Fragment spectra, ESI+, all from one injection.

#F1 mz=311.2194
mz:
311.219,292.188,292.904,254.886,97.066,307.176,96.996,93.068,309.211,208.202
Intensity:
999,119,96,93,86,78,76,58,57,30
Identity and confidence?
Ion formula probably C16H32NaO4+. Another ion of the same compound would help confirm this. Observed at 364 s.

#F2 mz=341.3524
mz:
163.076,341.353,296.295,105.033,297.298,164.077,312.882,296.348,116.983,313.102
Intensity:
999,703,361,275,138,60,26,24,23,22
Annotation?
Ion formula probably C21H45N2O+. This scan alone may not settle the call. Observed at 364 s.

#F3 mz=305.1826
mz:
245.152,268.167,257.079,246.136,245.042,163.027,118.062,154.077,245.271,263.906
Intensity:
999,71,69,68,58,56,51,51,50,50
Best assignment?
Ranked ion formulas (unconfirmed): C12H25N4O5+ (score 0.10, explains 57%). Observed at 234 s.

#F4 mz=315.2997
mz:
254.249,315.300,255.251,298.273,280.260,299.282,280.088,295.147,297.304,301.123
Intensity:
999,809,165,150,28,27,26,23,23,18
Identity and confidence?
Ion formula probably C18H39N2O2+. This scan alone may not settle the call. Confidence 0.76. Observed at 306 s.
Fragment ions: 315.300 = C18H39N2O2+ precursor; 298.273 = C18H36NO2+ (loss of NH3); 254.249 = C16H32NO+ (loss of C2H7NO)

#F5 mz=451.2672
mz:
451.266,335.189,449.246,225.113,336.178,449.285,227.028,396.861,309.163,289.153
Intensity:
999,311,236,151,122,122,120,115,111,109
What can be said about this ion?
Unassigned. Observed at 242 s.

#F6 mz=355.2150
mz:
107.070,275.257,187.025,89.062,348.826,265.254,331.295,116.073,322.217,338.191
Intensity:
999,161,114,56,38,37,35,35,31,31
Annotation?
Likely 2-(2-dodecoxyethoxy)ethyl hydrogen sulfate, CCCCCCCCCCCCOCCOCCOS(=O)(=O)O or a close isomer (C16H34O6S, [M+H]+). Class: Organic sulfuric acids and derivatives. Confidence 0.72. Observed at 361 s.
Fragment ions: 275.257 = C16H35O3+ (loss of SO3); 107.070 = C4H11O3+; 89.062 = C4H9O2+
Candidates for C16H34O6S [M+H]+, with the chance of each: 0.72 2-(2-dodecoxyethoxy)ethyl hydrogen sulfate, CCCCCCCCCCCCOCCOCCOS(=O)(=O)O; 0.28 other

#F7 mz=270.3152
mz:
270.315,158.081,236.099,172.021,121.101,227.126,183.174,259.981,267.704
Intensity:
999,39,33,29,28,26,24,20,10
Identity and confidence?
Ion formula probably C18H40N+. Observed at 357 s.

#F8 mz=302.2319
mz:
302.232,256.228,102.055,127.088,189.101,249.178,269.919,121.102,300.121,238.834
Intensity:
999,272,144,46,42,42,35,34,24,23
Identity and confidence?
Ion formula probably C16H32NO4+. This scan alone may not settle the call. Confidence 0.69. Observed at 313 s.
Fragment ions: 302.232 = C16H32NO4+ precursor; 256.228 = C15H30NO2+ (loss of CH2O2); 121.102 = C9H13+ (loss of C7H19NO4); 102.055 = C4H8NO2+
Candidates for C16H31NO4 [M+H]+, with the chance of each: 0.16 2-[carboxymethyl(dodecyl)amino]acetic acid, CCCCCCCCCCCCN(CC(=O)O)CC(=O)O; 0.84 other

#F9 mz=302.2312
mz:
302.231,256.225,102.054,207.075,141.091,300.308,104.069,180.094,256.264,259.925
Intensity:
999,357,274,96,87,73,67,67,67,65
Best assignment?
Ion formula probably C16H32NO4+. Confidence 0.70. Observed at 312 s.
Fragment ions: 302.231 = C16H32NO4+ precursor; 256.225 = C15H30NO2+ (loss of CH2O2); 141.091 = C8H13O2+ (loss of C8H19NO2); 104.069 = C4H10NO2+ (loss of C12H22O2); 102.054 = C4H8NO2+
Candidates for C16H31NO4 [M+H]+, with the chance of each: 0.25 2-[carboxymethyl(dodecyl)amino]acetic acid, CCCCCCCCCCCCN(CC(=O)O)CC(=O)O; 0.75 other

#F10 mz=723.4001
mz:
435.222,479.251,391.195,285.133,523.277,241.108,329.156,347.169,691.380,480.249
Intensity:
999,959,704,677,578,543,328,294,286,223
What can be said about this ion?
Unassigned. Observed at 176 s.

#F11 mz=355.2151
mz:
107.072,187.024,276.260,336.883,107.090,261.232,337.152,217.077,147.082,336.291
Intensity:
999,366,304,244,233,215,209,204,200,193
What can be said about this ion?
Ion formula probably C16H35O6S+. This scan alone may not settle the call. Much of the strong signal is not assigned to this ion. Observed at 362 s.

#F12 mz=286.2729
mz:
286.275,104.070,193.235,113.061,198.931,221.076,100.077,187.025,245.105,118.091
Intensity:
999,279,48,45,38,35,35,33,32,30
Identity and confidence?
Ion formula probably C17H36NO2+. This scan alone may not settle the call. Confidence 0.80. Observed at 299 s.
Fragment ions: 286.275 = C17H36NO2+ precursor; 113.061 = C6H9O2+ (loss of C11H27N); 104.070 = C4H10NO2+ (loss of C13H26); 100.077 = C5H10NO+ (loss of C12H26O)

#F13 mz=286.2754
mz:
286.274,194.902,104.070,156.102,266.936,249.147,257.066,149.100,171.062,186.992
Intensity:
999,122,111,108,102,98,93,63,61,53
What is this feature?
Ion formula probably C17H36NO2+. This scan alone may not settle the call. Observed at 300 s.

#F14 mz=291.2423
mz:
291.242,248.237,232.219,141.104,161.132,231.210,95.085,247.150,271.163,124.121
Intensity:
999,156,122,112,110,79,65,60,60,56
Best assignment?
Neutral losses: HNCO to 248.237. Ranked ion formulas (unconfirmed): C18H31N2O+ (score 0.10, explains 48%). Observed at 342 s.

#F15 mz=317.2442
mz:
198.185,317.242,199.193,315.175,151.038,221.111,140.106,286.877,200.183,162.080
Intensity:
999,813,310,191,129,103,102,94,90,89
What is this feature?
Ion formula probably C16H33N2O4+. Confidence 0.51. Observed at 237 s.
Fragment ions: 317.242 = C16H33N2O4+ precursor; 198.185 = C12H24NO+ (loss of C4H9NO3); 151.038 = C8H7O3+ (loss of C8H26N2O); 140.106 = C8H14NO+ (loss of C8H19NO3)
Candidates for C16H32N2O4 [M+H]+, with the chance of each: 0.44 2-[2-(decanoylamino)ethyl-(2-hydroxyethyl)amino]acetic acid, CCCCCCCCCC(=O)NCCN(CCO)CC(=O)O; 0.56 other

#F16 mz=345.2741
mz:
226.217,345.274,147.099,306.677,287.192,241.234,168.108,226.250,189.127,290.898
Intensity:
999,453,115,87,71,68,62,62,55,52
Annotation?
Ion C18H37N2O4+, likely [M+H]+ of C18H36N2O4; structure open. This scan alone may not settle the call. Confidence 0.77. Observed at 276 s.
Fragment ions: 345.274 = C18H37N2O4+ precursor; 226.217 = C14H28NO+ (loss of C4H9NO3); 189.127 = C13H17O+ (loss of C5H20N2O3)
Candidates for C18H36N2O4 [M+H]+, with the chance of each: 0.35 CCCCCCCCCCCC(=O)NCCN(CCO)CC(=O)O; 0.03 CCCCCCCCCCCC(=O)N(CCO)CCNCC(=O)O; 0.62 other

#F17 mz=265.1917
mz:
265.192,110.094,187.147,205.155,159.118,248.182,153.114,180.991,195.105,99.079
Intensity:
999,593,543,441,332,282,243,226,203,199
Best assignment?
Ion formula probably C15H25N2O2+. This scan alone may not settle the call. Observed at 236 s.

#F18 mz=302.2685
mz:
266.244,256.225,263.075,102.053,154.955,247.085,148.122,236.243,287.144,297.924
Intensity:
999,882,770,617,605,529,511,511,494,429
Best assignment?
Ion formula probably C17H36NO3+. This scan alone may not settle the call. Observed at 276 s.

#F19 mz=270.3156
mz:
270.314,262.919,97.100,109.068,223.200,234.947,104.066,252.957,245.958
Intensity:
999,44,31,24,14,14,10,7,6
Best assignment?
Ion formula probably C18H40N+. Observed at 352 s.

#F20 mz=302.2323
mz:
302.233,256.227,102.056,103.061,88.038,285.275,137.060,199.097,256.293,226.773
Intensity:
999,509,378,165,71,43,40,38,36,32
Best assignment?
[M+H]+ of C16H31NO4; a weak lead is 2-[carboxymethyl(dodecyl)amino]acetic acid, CCCCCCCCCCCCN(CC(=O)O)CC(=O)O or something close to it. Class: Carboxylic acids and derivatives. Confidence 0.60. Observed at 292 s.
Fragment ions: 302.233 = C16H32NO4+ precursor; 256.227 = C15H30NO2+ (loss of CH2O2); 137.060 = C8H9O2+ (loss of C8H23NO2); 102.056 = C4H8NO2+; 88.038 = C3H6NO2+
Candidates for C16H31NO4 [M+H]+, with the chance of each: 0.60 2-[carboxymethyl(dodecyl)amino]acetic acid, CCCCCCCCCCCCN(CC(=O)O)CC(=O)O; 0.40 other

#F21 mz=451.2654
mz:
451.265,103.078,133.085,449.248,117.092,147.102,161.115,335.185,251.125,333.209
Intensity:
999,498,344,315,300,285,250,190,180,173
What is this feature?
No annotation. Observed at 244 s.

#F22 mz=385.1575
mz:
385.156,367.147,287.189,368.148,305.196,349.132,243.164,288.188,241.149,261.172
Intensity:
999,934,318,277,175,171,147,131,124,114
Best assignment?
Neutral losses: H2O to 367.147. Ranked ion formulas (unconfirmed): C15H31O7P2+ (score 0.09, explains 78%). Observed at 348 s.

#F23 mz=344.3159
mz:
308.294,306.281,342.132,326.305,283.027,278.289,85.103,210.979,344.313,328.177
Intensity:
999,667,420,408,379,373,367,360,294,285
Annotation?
The ion is C20H42NO3+. Much of the strong signal is not assigned to this ion. Observed at 324 s.

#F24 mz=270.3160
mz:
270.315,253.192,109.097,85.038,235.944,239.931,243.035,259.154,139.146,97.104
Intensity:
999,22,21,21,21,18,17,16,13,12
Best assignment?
Ion formula probably C18H40N+. Observed at 354 s.

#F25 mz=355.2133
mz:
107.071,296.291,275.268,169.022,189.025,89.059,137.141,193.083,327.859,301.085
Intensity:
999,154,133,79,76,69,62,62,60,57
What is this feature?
Likely 2-(2-dodecoxyethoxy)ethyl hydrogen sulfate, CCCCCCCCCCCCOCCOCCOS(=O)(=O)O or a close isomer (C16H34O6S, [M+H]+). Class: Organic sulfuric acids and derivatives. This scan alone may not settle the call. Confidence 0.71. Observed at 358 s.
Fragment ions: 107.071 = C4H11O3+; 89.059 = C4H9O2+
Candidates for C16H34O6S [M+H]+, with the chance of each: 0.71 2-(2-dodecoxyethoxy)ethyl hydrogen sulfate, CCCCCCCCCCCCOCCOCCOS(=O)(=O)O; 0.29 other

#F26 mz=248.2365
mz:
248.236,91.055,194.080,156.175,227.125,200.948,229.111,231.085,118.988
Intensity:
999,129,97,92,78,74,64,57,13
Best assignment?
Ion formula probably C17H30N+. Observed at 266 s.

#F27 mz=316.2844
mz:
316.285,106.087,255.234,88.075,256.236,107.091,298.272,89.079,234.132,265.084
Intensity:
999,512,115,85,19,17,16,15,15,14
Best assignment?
Likely N,N-bis(2-hydroxyethyl)tetradecanamide, CCCCCCCCCCCCCC(=O)N(CCO)CCO or a close isomer (C18H37NO3, [M+H]+). Class: Fatty Acyls. Confidence 0.71. Observed at 355 s.
Fragment ions: 316.285 = C18H38NO3+ precursor; 255.234 = C16H31O2+ (loss of C2H7NO); 106.087 = C4H12NO2+; 88.075 = C4H10NO+
Candidates for C18H37NO3 [M+H]+, with the chance of each: 0.71 N,N-bis(2-hydroxyethyl)tetradecanamide, CCCCCCCCCCCCCC(=O)N(CCO)CCO; 0.29 other

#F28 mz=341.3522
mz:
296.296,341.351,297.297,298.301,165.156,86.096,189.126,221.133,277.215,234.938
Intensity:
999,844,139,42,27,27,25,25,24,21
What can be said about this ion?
Ion C21H45N2O+, likely [M+H]+ of C21H44N2O; structure open. Class: Fatty Acyls. This scan alone may not settle the call. Confidence 0.90. Observed at 361 s.
Fragment ions: 341.351 = C21H45N2O+ precursor; 296.296 = C19H38NO+ (loss of C2H7N)
Candidates for C21H44N2O [M+H]+, with the chance of each: 0.36 N-[3-(dimethylamino)propyl]hexadecanamide, CCCCCCCCCCCCCCCC(=O)NCCCN(C)C; 0.04 N-[2-(dimethylamino)ethyl]heptadecanamide, CCCCCCCCCCCCCCCCC(=O)NCCN(C)C; 0.60 other

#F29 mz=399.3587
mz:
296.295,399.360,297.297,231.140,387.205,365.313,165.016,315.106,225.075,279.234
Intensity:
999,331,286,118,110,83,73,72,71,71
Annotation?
Ion formula probably C23H47N2O3+. Confidence 0.69. Observed at 354 s.
Fragment ions: 399.360 = C23H47N2O3+ precursor; 365.313 = C22H41N2O2+ (loss of CH6O); 296.295 = C19H38NO+ (loss of C4H9NO2)
Candidates for C23H46N2O3 [M+H]+, with the chance of each: 0.47 pendecamaine, CCCCCCCCCCCCCCCC(=O)NCCC[N+](C)(C)CC(=O)[O-]; 0.53 other

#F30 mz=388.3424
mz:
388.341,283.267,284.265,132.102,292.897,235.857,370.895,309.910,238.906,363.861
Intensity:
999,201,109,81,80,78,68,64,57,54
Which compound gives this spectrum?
Ion formula probably C22H46NO4+. This scan alone may not settle the call. Observed at 363 s.

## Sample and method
Species: Homo sapiens
Acquired on: maXis
Method: C18 reverse phase, ESI positive, maXis
Clinical group: healthy
Extract: ethanol-water 1:1
Material: facial skin swab
Dataset: Shiseido skin samples
